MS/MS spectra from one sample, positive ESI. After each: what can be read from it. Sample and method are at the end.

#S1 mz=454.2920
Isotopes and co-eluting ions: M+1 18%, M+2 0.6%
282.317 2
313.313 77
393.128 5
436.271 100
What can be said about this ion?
Tentative composition C21H45NO7P+. Some main peaks are unassigned, so the spectrum may be mixed. Retention 83.8 min. Energy setting: 35.

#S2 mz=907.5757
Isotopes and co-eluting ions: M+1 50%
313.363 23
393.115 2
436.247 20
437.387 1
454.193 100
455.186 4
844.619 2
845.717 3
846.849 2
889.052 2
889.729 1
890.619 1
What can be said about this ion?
Tentative composition C42H89N2O14P2+. Another ion of the same compound would help confirm this. Retention 83.6 min. Energy setting: 35.

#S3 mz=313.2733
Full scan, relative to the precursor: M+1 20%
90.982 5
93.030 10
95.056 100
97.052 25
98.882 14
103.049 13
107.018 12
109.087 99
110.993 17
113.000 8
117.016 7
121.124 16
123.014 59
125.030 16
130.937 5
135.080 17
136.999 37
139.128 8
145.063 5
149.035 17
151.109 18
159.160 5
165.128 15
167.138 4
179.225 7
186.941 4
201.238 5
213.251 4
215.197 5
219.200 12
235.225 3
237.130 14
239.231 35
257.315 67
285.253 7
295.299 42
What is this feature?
Tentative composition C19H37O3+. A better scan would help confirm this. Some main peaks are unassigned, so the spectrum may be mixed. Retention 83.6 min. Energy setting: 35.

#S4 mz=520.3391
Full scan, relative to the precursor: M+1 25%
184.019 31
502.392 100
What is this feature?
Tentative composition C26H51NO7P+. A better scan would help confirm this. Some main peaks are unassigned, so the spectrum may be mixed. Retention 83.5 min. Energy setting: 35.

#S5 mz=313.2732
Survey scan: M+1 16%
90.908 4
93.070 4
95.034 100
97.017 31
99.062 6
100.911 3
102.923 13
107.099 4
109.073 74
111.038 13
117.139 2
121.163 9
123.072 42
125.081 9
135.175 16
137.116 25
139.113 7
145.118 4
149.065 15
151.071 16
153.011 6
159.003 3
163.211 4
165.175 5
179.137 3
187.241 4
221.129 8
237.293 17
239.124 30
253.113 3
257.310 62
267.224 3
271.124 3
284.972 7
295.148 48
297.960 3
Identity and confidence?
Tentative composition C19H37O3+. A better scan would help confirm this. Some main peaks are unassigned, so the spectrum may be mixed. Retention 83.7 min. Energy setting: 35.

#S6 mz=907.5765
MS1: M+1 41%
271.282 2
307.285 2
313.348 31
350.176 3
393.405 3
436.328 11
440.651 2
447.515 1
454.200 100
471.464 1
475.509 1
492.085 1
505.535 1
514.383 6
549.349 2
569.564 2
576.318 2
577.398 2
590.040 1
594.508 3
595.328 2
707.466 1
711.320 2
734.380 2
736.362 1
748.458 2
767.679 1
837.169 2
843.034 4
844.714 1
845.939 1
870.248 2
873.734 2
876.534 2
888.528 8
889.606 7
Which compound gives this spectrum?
A weak lead: LPE 16:0, C21H44NO7P, [2M+H]+. Another ion of the same compound would help confirm this. Retention 83.6 min. Energy setting: 35.
Fragment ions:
  313.348 C21H45O+
  436.328 C22H46NO7+

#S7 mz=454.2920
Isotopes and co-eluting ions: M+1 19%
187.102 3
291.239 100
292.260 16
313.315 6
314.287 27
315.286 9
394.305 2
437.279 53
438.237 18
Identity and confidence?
Tentative composition C21H45NO7P+. A better scan would help confirm this. Retention 83.6 min. Energy setting: 35.

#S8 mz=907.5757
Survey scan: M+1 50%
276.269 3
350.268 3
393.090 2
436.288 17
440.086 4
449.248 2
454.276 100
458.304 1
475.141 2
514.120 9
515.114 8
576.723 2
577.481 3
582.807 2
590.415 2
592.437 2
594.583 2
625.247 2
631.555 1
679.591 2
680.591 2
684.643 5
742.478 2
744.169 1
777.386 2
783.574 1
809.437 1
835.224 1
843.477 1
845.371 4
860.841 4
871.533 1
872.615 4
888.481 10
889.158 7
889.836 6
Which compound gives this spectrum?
A weak lead: LPE 16:0, C21H44NO7P, [2M+H]+. Another ion of the same compound would help confirm this. Retention 83.6 min. Energy setting: 35.

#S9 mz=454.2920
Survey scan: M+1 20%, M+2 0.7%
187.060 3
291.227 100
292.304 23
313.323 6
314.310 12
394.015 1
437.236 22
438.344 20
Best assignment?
Tentative composition C21H45NO7P+. A better scan would help confirm this. Retention 83.6 min. Energy setting: 35.

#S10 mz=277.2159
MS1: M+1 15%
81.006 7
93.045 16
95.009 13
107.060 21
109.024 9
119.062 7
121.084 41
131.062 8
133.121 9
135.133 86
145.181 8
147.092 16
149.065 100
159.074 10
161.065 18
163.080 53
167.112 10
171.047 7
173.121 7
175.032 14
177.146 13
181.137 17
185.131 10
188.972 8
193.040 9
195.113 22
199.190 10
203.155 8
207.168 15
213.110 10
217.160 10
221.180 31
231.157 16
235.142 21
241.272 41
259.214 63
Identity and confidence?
Unknown. Retention 83.5 min. Energy setting: 35.

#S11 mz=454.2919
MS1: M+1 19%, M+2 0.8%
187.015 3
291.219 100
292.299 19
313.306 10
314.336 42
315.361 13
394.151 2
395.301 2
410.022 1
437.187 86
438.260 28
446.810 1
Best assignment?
Tentative composition C21H45NO7P+. Retention 83.6 min. Energy setting: 35.
Fragment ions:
  291.219 C18H29NO2+•
  292.299 C20H38N+ (CH7O7P lost)
  438.260 C20H41NO7P+ (CH4 lost)

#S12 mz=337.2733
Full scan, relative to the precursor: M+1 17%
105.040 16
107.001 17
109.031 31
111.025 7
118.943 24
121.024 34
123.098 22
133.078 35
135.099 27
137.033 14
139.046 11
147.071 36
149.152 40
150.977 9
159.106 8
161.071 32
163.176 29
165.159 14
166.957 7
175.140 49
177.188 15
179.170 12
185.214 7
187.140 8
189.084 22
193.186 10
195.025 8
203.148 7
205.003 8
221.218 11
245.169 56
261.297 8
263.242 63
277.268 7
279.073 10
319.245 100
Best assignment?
Tentative composition C21H37O3+. A better scan would help confirm this. Some main peaks are unassigned, so the spectrum may be mixed. Retention 83.8 min. Energy setting: 35.

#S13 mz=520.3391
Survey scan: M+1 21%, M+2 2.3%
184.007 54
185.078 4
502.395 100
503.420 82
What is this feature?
Tentative composition C26H51NO7P+. A better scan would help confirm this. Some main peaks are unassigned, so the spectrum may be mixed. Retention 83.6 min. Energy setting: 35.

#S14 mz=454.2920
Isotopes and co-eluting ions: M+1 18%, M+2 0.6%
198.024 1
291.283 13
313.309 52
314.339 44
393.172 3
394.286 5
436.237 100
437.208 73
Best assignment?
Tentative composition C21H45NO7P+. Some main peaks are unassigned, so the spectrum may be mixed. Retention 83.8 min. Energy setting: 35.

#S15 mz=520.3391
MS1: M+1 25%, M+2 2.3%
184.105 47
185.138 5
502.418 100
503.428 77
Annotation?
Tentative composition C26H51NO7P+. A better scan would help confirm this. Some main peaks are unassigned, so the spectrum may be mixed. Retention 83.6 min. Energy setting: 35.

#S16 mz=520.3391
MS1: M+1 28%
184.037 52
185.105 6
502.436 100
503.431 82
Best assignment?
Tentative composition C26H51NO7P+. A better scan would help confirm this. Some main peaks are unassigned, so the spectrum may be mixed. Retention 83.6 min. Energy setting: 35.

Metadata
Listed for the study as a whole: Petroselinum crispum, blank sample
Acquired on: LTQ-FT (Thermo Fisher Scientific)
Sample: treatment: cultivation shelf grown; tissue: shoot; organism: Petroselinum crispum
Study: LC-MS analysis of parsley
